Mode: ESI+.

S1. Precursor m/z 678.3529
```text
81.0701=0.10 = C6H9+,
86.0967=0.27 = C5H12N+,
126.0222=1.00 = C2H8NO3S+,
133.0650=0.15 = C9H9O+,
133.1013=0.10 = C10H13+,
159.1170=0.14 = C12H15+,
161.0601=0.34 = C10H9O2+,
177.0550=0.24 = C10H9O3+,
181.0501=0.15 = C9H9O4+,
191.0703=0.26 = C11H11O3+,
193.0864=0.25 = C11H13O3+,
208.0644=0.17 = C7H14NO4S+,
209.1327=0.16 = C16H17+,
227.1436=0.17 = C16H19O+,
227.1802=0.12 = C17H23+,
319.2431=0.23 = C24H31+,
337.2534=0.41 = C24H33O+,
338.2567=0.13,
462.2683=0.52,
463.2706=0.11,
464.2841=0.15 = C26H42NO4S+,
480.2777=0.13 = C26H42NO5S+ (loss of C6H14O7)
```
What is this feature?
[M+H]+ of C32H55NO12S; a weak lead is CC(CCC(=O)NCCS(=O)(=O)O)C1CCC2C3C(O)CC4CC(OC5OC(CO)C(O)C(O)C5O)CCC4(C)C3CC(O)C12C or something close to it. (p = 0.51). Retention 197 s.

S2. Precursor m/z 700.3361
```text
70.0657=0.13 = C4H8N+,
81.0700=0.09 = C6H9+,
86.0967=0.09 = C5H12N+,
95.0857=0.09 = C7H11+,
106.0653=0.39 = C7H8N+,
109.0649=0.17 = C7H9O+,
116.0709=0.17 = C5H10NO2+,
119.0858=0.09 = C9H11+,
120.0810=0.14 = C8H10N+,
125.0963=0.08 = C8H13O+,
143.1069=0.09 = C8H15O2+,
148.0040=1.00,
162.0550=0.09 = C9H8NO2+,
165.0912=0.62 = C10H13O2+,
177.0548=0.17 = C10H9O3+,
205.1222=0.10 = C13H17O2+,
299.1395=0.12,
324.1383=0.10 = C23H18NO+,
395.2567=0.22 = C24H36NaO3+,
402.9245=0.09,
413.2664=0.09 = C24H38NaO4+,
691.0194=0.08
```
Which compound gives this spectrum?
[M+Na]+ of C32H55NO12S; a weak lead is CC(CCC(=O)NCCS(=O)(=O)O)C1CCC2C3C(O)CC4CC(OC5OC(CO)C(O)C(O)C5O)CCC4(C)C3CC(O)C12C or something close to it. This ion alone may not settle the call. (p = 0.50). Retention 197 s.

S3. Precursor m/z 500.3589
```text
81.0702=0.51 = C6H9+,
95.0857=0.41 = C7H11+,
107.0858=0.52 = C8H11+,
121.1013=0.36 = C9H13+,
126.0222=0.46,
127.0392=0.33 = C6H7O3+,
137.0600=1.00 = C8H9O2+,
144.0811=0.61,
145.1015=0.48 = C11H13+,
146.0602=0.60,
157.1017=0.38 = C12H13+,
159.0919=0.34,
161.1328=0.33 = C12H17+,
163.0390=0.37 = C9H7O3+,
177.0549=0.78 = C10H9O3+,
183.0653=0.47 = C9H11O4+,
187.0869=0.83,
251.1802=0.54 = C19H23+,
253.1955=0.81 = C19H25+,
271.2059=0.88 = C19H27O+,
393.2791=0.42,
411.2902=0.60 = C27H39O3+ (loss of H11NO4)
```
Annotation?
Tentative composition C27H50NO7+. A better scan would help confirm this. (p = 0.76). Retention 197 s.

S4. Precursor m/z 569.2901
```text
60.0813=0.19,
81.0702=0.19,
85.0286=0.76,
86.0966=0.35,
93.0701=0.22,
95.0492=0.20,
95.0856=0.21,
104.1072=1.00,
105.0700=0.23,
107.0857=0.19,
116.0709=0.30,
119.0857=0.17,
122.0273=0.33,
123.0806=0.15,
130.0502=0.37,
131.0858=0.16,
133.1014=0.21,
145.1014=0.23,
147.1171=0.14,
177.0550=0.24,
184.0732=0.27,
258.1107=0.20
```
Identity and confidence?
Formula candidates: C28H45N2O8S+ 0.57. Assuming C28H45N2O8S+: peaks explained: 177.0550 C10H9O3+, 147.1171 C11H15+, 145.1014 C11H13+, 133.1014 C10H13+, 131.0858 C10H11+, 130.0502 C5H8NO3+, 123.0806 C8H11O+, 122.0273 C3H8NO2S+, 119.0857 C9H11+, 116.0709 C5H10NO2+, 107.0857 C8H11+, 105.0700 C8H9+, 104.1072 C5H14NO+, 95.0856 C7H11+, 95.0492 C6H7O+, 93.0701 C7H9+, 86.0966 C5H12N+, 85.0286 C4H5O2+, 81.0702 C6H9+, 60.0813 C3H10N+. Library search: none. Retention 198 s.

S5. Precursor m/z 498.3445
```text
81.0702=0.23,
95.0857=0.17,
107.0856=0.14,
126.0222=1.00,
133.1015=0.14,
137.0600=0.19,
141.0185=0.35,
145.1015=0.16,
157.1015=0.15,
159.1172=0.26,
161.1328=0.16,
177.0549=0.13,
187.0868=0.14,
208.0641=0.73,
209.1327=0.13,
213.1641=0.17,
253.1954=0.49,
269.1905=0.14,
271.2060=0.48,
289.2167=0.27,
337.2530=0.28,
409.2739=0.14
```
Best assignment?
Fragments with one fitting formula: 161.1328 C12H17+, 159.1172 C12H15+, 157.1015 C12H13+, 145.1015 C11H13+, 141.0185 C6H5O4+, 137.0600 C8H9O2+, 133.1015 C10H13+, 107.0856 C8H11+, 95.0857 C7H11+, 81.0702 C6H9+. No formula scored well. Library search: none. Retention 198 s.

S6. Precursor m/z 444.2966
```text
60.0813=0.35 = C3H10N+,
71.0859=0.25 = C5H11+,
81.0701=0.33 = C6H9+,
85.0286=0.79 = C4H5O2+,
93.0700=0.20 = C7H9+,
95.0858=0.44 = C7H11+,
99.0806=0.21 = C6H11O+,
104.0530=0.21,
107.0857=0.22 = C8H11+,
109.1014=0.35 = C8H13+,
119.0857=0.19 = C9H11+,
121.1014=0.21 = C9H13+,
131.0495=0.40 = C9H7O+,
133.0320=0.28,
150.0587=0.36,
165.0913=0.20 = C10H13O2+,
177.0549=0.29 = C10H9O3+,
178.0582=0.29,
187.1482=0.20 = C14H19+,
233.1541=0.24 = C15H21O2+,
253.1074=0.33,
444.2961=1.00 = precursor
```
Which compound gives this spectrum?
Ion C23H42NO7+, likely [M+H]+ of C23H41NO7; structure open. (p = 0.74). Retention 198 s.

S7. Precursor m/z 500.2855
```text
81.0701=0.15 = C6H9+,
85.0286=0.07 = C4H5O2+,
95.0857=0.08 = C7H11+,
107.0856=0.07 = C8H11+,
141.0184=0.69 = C6H5O4+,
143.0858=0.07 = C11H11+,
147.1171=0.08 = C11H15+,
157.1015=0.16 = C12H13+,
159.1171=0.32 = C12H15+,
161.1328=0.14 = C12H17+,
171.1171=0.14 = C13H15+,
189.1276=0.09 = C13H17O+,
197.1327=0.12 = C15H17+,
243.2111=0.14 = C18H27+,
253.1954=0.77 = C19H25+,
254.1988=0.16,
261.2215=0.07 = C18H29O+,
271.2060=1.00 = C19H27O+,
272.2094=0.22,
289.2166=0.50 = C19H29O2+,
290.2201=0.10,
307.2271=0.16 = C19H31O3+ (loss of C6H11NO6)
```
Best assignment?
[M+NH4]+ of C25H38O9; a weak lead is 11-beta-hydroxyandrosterone-3-glucuronide, CC12CC(O)C3C(CCC4CC(OC5OC(C(=O)O)C(O)C(O)C5O)CCC43C)C1CCC2=O or something close to it. Likely class: Steroids and steroid derivatives. (p = 0.51). Retention 199 s.
Possible structures for C25H38O9 [M+NH4]+ (probability): 11-beta-hydroxyandrosterone-3-glucuronide, CC12CC(O)C3C(CCC4CC(OC5OC(C(=O)O)C(O)C(O)C5O)CCC43C)C1CCC2=O (0.41); CC12CCC3C(CCC4CC(OC5OC(C(=O)O)C(O)C(O)C5O)CC(O)C43C)C1CCC2=O (0.07); not listed (0.52)

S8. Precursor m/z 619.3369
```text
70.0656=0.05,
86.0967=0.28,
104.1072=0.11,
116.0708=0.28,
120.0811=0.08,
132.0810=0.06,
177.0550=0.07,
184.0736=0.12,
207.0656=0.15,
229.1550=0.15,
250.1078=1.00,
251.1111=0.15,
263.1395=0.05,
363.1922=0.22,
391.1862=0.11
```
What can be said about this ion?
Fragments with one fitting formula: 132.0810 C9H10N+, 120.0811 C8H10N+, 116.0708 C5H10NO2+, 104.1072 C5H14NO+, 86.0967 C5H12N+, 70.0656 C4H8N+. No formula scored well. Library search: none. Retention 199 s.

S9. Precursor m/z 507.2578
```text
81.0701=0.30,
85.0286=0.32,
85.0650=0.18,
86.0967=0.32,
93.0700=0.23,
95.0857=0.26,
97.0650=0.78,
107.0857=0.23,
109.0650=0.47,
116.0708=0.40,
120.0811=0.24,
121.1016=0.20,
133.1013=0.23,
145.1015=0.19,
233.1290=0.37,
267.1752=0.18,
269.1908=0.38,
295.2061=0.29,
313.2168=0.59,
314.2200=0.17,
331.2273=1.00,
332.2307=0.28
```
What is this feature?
Fragments with one fitting formula: 145.1015 C11H13+, 133.1013 C10H13+, 121.1016 C9H13+, 120.0811 C8H10N+, 116.0708 C5H10NO2+, 109.0650 C7H9O+, 107.0857 C8H11+, 97.0650 C6H9O+, 95.0857 C7H11+, 93.0700 C7H9+, 86.0967 C5H12N+, 85.0650 C5H9O+, 85.0286 C4H5O2+, 81.0701 C6H9+. No formula scored well. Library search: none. Retention 200 s.

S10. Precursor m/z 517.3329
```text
81.0701=0.20 = C6H9+,
86.0966=0.14 = C5H12N+,
95.0857=0.14 = C7H11+,
107.0857=0.23 = C8H11+,
109.1014=0.18 = C8H13+,
116.0708=0.16 = C5H10NO2+,
119.0857=0.13 = C9H11+,
121.1015=0.17 = C9H13+,
126.0222=1.00 = C2H8NO3S+,
133.1013=0.15 = C10H13+,
135.1170=0.16 = C10H15+,
147.1169=0.17 = C11H15+,
148.0041=0.15,
149.1328=0.19 = C11H17+,
161.1328=0.20 = C12H17+,
175.1484=0.16 = C13H19+,
197.0810=0.76 = C10H13O4+,
198.0844=0.15,
201.1638=0.13 = C15H21+,
227.1762=0.13 = C12H23N2O2+,
255.1706=0.14 = C13H23N2O3+,
464.2830=0.29 = C26H42NO4S+ (loss of 2 H2O + NH3)
```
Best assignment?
Tentative composition C26H49N2O6S+. (p = 0.53). Retention 200 s.

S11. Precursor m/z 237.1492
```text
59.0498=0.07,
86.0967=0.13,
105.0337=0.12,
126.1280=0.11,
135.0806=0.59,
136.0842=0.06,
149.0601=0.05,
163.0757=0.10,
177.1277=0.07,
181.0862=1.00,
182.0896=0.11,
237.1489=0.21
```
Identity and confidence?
Neutral losses: C4H8 to 181.0862. Fragments with one fitting formula: 135.0806 C9H11O+, 126.1280 C8H16N+, 86.0967 C5H12N+. No formula scored well. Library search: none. Retention 200 s.

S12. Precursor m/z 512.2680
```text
81.0702=0.11 = C6H9+,
85.0286=0.52 = C4H5O2+,
93.0701=0.10 = C7H9+,
95.0857=0.14 = C7H11+,
106.0653=0.12 = C7H8N+,
107.0857=0.13 = C8H11+,
121.1013=0.12 = C9H13+,
126.0221=0.81 = C2H8NO3S+,
130.0654=1.00 = C9H8N+,
131.0689=0.12,
145.1015=0.11 = C11H13+,
146.0603=0.43 = C9H8NO+,
159.1171=0.10 = C12H15+,
160.0428=0.20 = C6H10NO2S+,
165.0551=0.14 = C9H9O3+,
174.0550=0.13 = C10H8NO2+,
177.0547=0.13 = C10H9O3+,
208.0643=0.21 = C7H14NO4S+,
335.2378=0.25 = C24H31O+ (loss of C2H11NO6S),
353.2487=0.11 = C24H33O2+ (loss of C2H9NO5S),
460.2517=0.11,
478.2629=0.11
```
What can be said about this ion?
Ion C26H42NO7S+, likely [M+H]+ of C26H41NO7S; structure open. A better scan would help confirm this. (p = 0.71). Retention 201 s.

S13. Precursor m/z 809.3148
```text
145.0287=0.19 = C9H5O2+,
147.0442=0.05 = C9H7O2+,
175.0392=0.19 = C10H7O3+,
177.0549=1.00 = C10H9O3+,
178.0583=0.10,
207.0655=0.60 = C11H11O4+,
208.0689=0.07,
248.1286=0.05 = C14H18NO3+,
265.1552=0.29 = C14H21N2O3+,
266.1585=0.05,
441.2031=0.06 = C24H29N2O6+
```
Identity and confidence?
Tentative composition C41H49N2O15+. (p = 0.85). Retention 201 s.

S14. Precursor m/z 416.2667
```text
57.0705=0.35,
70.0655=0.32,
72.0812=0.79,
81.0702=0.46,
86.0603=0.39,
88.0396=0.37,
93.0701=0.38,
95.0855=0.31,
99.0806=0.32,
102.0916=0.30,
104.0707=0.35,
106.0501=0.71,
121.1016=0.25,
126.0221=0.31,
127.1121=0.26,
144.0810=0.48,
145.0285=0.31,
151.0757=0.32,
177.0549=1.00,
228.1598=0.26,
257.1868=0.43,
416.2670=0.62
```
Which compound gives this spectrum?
Fragments with one fitting formula: 151.0757 C9H11O2+, 144.0810 C10H10N+, 127.1121 C8H15O+, 121.1016 C9H13+, 106.0501 C3H8NO3+, 104.0707 C4H10NO2+, 102.0916 C5H12NO+, 99.0806 C6H11O+, 95.0855 C7H11+, 93.0701 C7H9+, 88.0396 C3H6NO2+, 86.0603 C4H8NO+, 81.0702 C6H9+, 72.0812 C4H10N+, 70.0655 C4H8N+, 57.0705 C4H9+. No formula scored well. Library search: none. Retention 202 s.

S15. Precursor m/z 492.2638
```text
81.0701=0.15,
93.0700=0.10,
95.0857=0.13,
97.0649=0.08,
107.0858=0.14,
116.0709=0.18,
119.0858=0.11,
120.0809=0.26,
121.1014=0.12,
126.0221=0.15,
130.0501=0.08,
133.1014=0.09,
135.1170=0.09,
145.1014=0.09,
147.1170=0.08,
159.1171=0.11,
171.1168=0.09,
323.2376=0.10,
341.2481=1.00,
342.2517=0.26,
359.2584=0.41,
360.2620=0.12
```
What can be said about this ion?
Tentative composition C23H42NO8S+. Retention 203 s.

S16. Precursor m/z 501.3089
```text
81.0701=0.21 = C6H9+,
84.0810=0.36 = C5H10N+,
86.0967=0.30 = C5H12N+,
95.0856=0.19 = C7H11+,
98.0965=0.24 = C6H12N+,
109.1014=0.17 = C8H13+,
116.0707=0.47 = C5H10NO2+,
134.0967=0.20 = C9H12N+,
141.0184=0.45 = C6H5O4+,
145.1014=0.27 = C11H13+,
147.1169=0.25 = C11H15+,
159.1171=0.16 = C12H15+,
161.1329=0.17 = C12H17+,
177.0549=0.16 = C10H9O3+,
209.1326=0.25 = C16H17+,
217.1700=0.19 = C14H21N2+,
245.1653=0.61 = C15H21N2O+,
255.2110=1.00 = C19H27+,
271.2060=0.18 = C19H27O+,
273.1603=0.52 = C16H21N2O2+,
273.2216=0.82 = C19H29O+,
369.2432=0.25 = C24H33O3+ (loss of C3H8N4O2)
```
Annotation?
Ion C27H41N4O5+, likely [M+H]+ of C27H40N4O5; structure open. A better scan would help confirm this. (p = 0.72). Retention 204 s.

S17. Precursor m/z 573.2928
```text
70.0655=0.09 = C4H8N+,
86.0966=1.00 = C5H12N+,
116.0708=0.88 = C5H10NO2+,
120.0810=0.56 = C8H10N+,
126.0222=0.05,
126.0552=0.23 = C6H8NO2+,
152.0708=0.71 = C8H10NO2+,
152.1072=0.48 = C9H14NO+,
170.0814=0.63 = C8H12NO3+,
180.0657=0.15 = C9H10NO3+,
197.0923=0.49 = C9H13N2O3+,
239.1394=0.08 = C12H19N2O3+,
263.1394=0.75 = C14H19N2O3+,
264.1430=0.11,
265.1551=0.82 = C14H21N2O3+,
266.1586=0.13,
283.1656=0.64 = C14H23N2O4+,
284.1693=0.08,
293.1499=0.68 = C15H21N2O4+,
294.1532=0.12,
311.1606=0.62 = C15H23N2O5+,
312.1640=0.10
```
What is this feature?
Tentative composition C29H41N4O8+. This ion alone may not settle the call. (p = 0.70). Retention 204 s.

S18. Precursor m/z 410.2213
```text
67.0547=0.19 = C5H7+,
81.0702=0.33 = C6H9+,
83.0858=0.15 = C6H11+,
93.0701=0.24 = C7H9+,
95.0857=0.25 = C7H11+,
107.0857=0.15 = C8H11+,
121.1014=0.18 = C9H13+,
133.1014=0.17 = C10H13+,
135.1170=0.16 = C10H15+,
147.1171=0.15 = C11H15+,
149.1328=0.34 = C11H17+,
151.1121=0.19 = C10H15O+,
159.1172=0.17 = C12H15+,
161.1328=0.19 = C12H17+,
177.0549=0.43 = C10H9O3+,
177.1277=0.15 = C12H17O+,
195.1382=0.85 = C12H19O2+,
213.1488=0.38 = C12H21O3+ (loss of C6H15NO4S),
277.2167=1.00,
278.2201=0.19,
293.2117=0.18,
295.2273=0.49
```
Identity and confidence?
Tentative composition C18H36NO7S+. A better scan would help confirm this. (p = 0.87). Retention 204 s.

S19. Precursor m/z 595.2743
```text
69.0704=0.13 = C5H9+,
85.0286=0.14 = C4H5O2+,
86.0966=0.20 = C5H12N+,
93.0701=0.18 = C7H9+,
107.0858=0.15 = C8H11+,
109.1013=0.15 = C8H13+,
126.0221=1.00,
133.1013=0.13 = C10H13+,
148.0372=0.14 = C6H7NNaO2+,
159.1171=0.15 = C12H15+,
175.1485=0.17 = C13H19+,
177.0548=0.22 = C10H9O3+,
178.0582=0.16 = C6H9N3NaO2+,
201.1642=0.16 = C15H21+,
208.0644=0.13 = C13H8N2O+•,
261.1213=0.16 = C12H18N2NaO3+,
301.1076=0.34 = C17H17O5+,
301.1530=0.15 = C15H22N2NaO3+,
302.1115=0.37 = C13H17N3NaO4+,
305.1477=0.22 = C14H22N2NaO4+,
462.2674=0.23,
464.2835=0.36
```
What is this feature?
Tentative composition C29H40N4NaO8+. A better scan would help confirm this. (p = 0.72). Retention 204 s.

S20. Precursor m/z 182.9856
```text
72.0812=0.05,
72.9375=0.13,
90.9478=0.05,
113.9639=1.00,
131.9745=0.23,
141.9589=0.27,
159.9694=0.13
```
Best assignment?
Likely inorganic or metal-containing ion. (p = 0.80). Retention 205 s.

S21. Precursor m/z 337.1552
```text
81.0702=0.05 = C6H9+,
85.0286=0.14 = C4H5O2+,
109.1013=0.05 = C8H13+,
144.0808=0.04 = C10H10N+ (loss of C10H11NO3),
145.0287=0.27 = C9H5O2+ (loss of C11H16N2O),
147.1172=0.04 = C11H15+ (loss of C9H6N2O3),
165.0915=0.06 = C10H13O2+ (loss of C10H8N2O),
175.0391=0.04 = C10H7O3+ (loss of C10H14N2),
177.0549=1.00 = C10H9O3+ (loss of C10H12N2),
178.0583=0.09,
207.0654=0.11
```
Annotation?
[M+H]+ of C20H20N2O3; best candidate, uncertain: COc1cc(C=CC(=O)NCCc2c[nH]c3ccccc23)ccc1O. (p = 0.60). Retention 206 s.
Possible structures for C20H20N2O3 [M+H]+ (probability): COc1cc(C=CC(=O)NCCc2c[nH]c3ccccc23)ccc1O (0.60); not listed (0.40)

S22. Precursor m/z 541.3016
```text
81.0701=0.34 = C6H9+,
95.0856=0.36 = C7H11+,
105.0702=0.28 = C8H9+,
107.0857=0.41 = C8H11+,
109.1013=0.34 = C8H13+,
116.0708=0.81 = C5H10NO2+,
119.0858=0.30 = C9H11+,
120.0809=0.52 = C8H10N+,
121.1014=0.26 = C9H13+,
126.0221=0.26,
133.1015=0.28 = C10H13+,
138.0916=1.00 = C8H12NO+,
145.1013=0.29 = C11H13+,
146.0603=0.44 = C9H8NO+,
147.1171=0.28 = C11H15+,
159.1171=0.26 = C12H15+,
207.1496=0.28 = C12H19N2O+,
231.0981=0.26 = C9H15N2O5+,
251.1757=0.73 = C14H23N2O2+,
263.1396=0.26 = C14H19N2O3+,
279.1712=0.41 = C15H23N2O3+,
331.2275=0.27 = C21H31O3+
```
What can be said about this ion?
Tentative composition C29H41N4O6+. A better scan would help confirm this. (p = 0.72). Retention 206 s.

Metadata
Organism or sample type: Mus musculus
Mass spectrometer: Q Exactive
This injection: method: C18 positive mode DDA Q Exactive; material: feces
Project: Maternal Infant Mouse Antibiotics
